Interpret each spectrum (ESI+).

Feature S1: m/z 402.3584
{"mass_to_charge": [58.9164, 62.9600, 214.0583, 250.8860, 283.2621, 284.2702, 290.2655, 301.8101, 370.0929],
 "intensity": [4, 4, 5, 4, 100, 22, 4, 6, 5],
 "annotation": ["", "", "", "", "C18H35O2+", "", "", "", ""]}
Which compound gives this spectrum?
Tentatively 2-hexadecanoyloxyethyl-bis(2-hydroxyethyl)-methylazanium, CCCCCCCCCCCCCCCC(=O)OCC[N+](C)(CCO)CCO or a related isomer (C23H48NO4, [M]+). This scan alone may not settle the call. Confidence 0.63. Retention time: 306 s.
Candidates, with the chance of each: 0.63 2-hexadecanoyloxyethyl-bis(2-hydroxyethyl)-methylazanium, CCCCCCCCCCCCCCCC(=O)OCC[N+](C)(CCO)CCO as [M]+; 0.04 2-[2-[2-(methylamino)ethoxy]ethoxy]ethyl hexadecanoate, CCCCCCCCCCCCCCCC(=O)OCCOCCOCCNC as [M+H]+; 0.33 not listed

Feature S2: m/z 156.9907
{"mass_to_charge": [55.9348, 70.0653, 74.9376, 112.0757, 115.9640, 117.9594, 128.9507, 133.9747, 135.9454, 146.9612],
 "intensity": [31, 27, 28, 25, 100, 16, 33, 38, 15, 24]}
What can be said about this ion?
Likely inorganic or metal-containing ion. Confidence 0.80. Retention time: 306 s.

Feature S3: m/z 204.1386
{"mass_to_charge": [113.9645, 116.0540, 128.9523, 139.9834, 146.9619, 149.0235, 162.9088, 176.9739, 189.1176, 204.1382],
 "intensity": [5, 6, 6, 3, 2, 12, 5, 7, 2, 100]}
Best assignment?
Unknown. Retention time: 307 s.

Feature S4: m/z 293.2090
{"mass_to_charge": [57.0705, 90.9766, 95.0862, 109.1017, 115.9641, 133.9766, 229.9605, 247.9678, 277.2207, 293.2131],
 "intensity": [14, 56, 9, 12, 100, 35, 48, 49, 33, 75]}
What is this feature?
Tentative composition C18H29O3+. This scan alone may not settle the call. Much of the strong signal is not assigned to this ion. Retention time: 309 s.

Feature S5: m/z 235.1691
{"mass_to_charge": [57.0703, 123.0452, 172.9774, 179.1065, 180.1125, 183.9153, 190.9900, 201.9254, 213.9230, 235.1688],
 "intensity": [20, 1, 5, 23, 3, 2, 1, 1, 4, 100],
 "annotation": ["C4H9+", "", "", "C11H15O2+ loss of C4H8", "", "", "", "", "", "precursor"]}
Annotation?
Likely 3,5-Ditert-butyl-4-hydroxybenzaldehyde, CC(C)(C)c1cc(C=O)cc(C(C)(C)C)c1O (C15H22O2, [M+H]+). Confidence 0.83. Retention time: 309 s.
Candidates for C15H22O2 [M+H]+, with the chance of each: 0.83 3,5-Ditert-butyl-4-hydroxybenzaldehyde, CC(C)(C)c1cc(C=O)cc(C(C)(C)C)c1O; 0.08 3,5-Di-tert-butylsalicylaldehyde, CC(C)(C)c1cc(C=O)c(O)c(C(C)(C)C)c1; 0.09 not listed

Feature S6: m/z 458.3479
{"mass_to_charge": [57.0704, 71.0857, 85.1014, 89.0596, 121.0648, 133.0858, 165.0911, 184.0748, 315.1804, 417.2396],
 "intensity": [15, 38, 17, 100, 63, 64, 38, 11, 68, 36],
 "annotation": ["C4H9+", "C5H11+", "C6H13+", "", "C8H9O+", "", "C10H13O2+", "C12H10NO+", "C16H27O6+", ""]}
What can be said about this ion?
Tentatively CCCCCCCCCc1ccc(OCCOCCOCCOCCOCCO)cc1 or a related isomer (C25H44O6, [M+NH4]+). Class: Benzene and substituted derivatives. Confidence 0.51. Retention time: 310 s.
Candidates for C25H44O6 [M+NH4]+, with the chance of each: 0.28 CCCCCCC(C)(C)c1ccc(OCCOCCOCCOCCOCCO)cc1; 0.14 CCCCCCCCCc1ccc(OCCOCCOCCOCCOCCO)cc1; 0.58 not listed

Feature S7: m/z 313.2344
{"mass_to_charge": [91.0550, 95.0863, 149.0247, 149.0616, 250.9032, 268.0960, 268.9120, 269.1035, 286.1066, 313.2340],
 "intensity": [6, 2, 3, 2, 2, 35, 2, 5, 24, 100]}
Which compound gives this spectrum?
No annotation. Retention time: 310 s.

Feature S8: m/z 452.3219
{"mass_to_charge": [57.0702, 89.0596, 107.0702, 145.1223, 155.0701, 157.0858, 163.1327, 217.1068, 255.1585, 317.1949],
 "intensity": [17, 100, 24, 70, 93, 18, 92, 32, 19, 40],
 "annotation": ["C4H9+", "C4H9O2+", "C4H11O3+", "C8H17O2+", "C8H11O3+", "C8H13O3+", "C8H19O3+", "C10H17O5+", "", ""]}
What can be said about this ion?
Likely Bis[2-(2-butoxyethoxy)ethyl] hexandioate, CCCCOCCOCCOC(=O)CCCCC(=O)OCCOCCOCCCC (C22H42O8, [M+NH4]+). Confidence 0.71. Retention time: 311 s.
Candidates for C22H42O8 [M+NH4]+, with the chance of each: 0.71 Bis[2-(2-butoxyethoxy)ethyl] hexandioate, CCCCOCCOCCOC(=O)CCCCC(=O)OCCOCCOCCCC; 0.03 bis[2-(2-butoxyethoxy)ethyl] 2-propylpropanedioate, CCCCOCCOCCOC(=O)C(CCC)C(=O)OCCOCCOCCCC; 0.26 not listed

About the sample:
Mass spectrometer: Q Exactive
Sample metadata: method: C18 RP-UHPLC, positive mode, Q Exactive; run type: blank
Data set: ONR HumanStudy
Keywords: Sleep
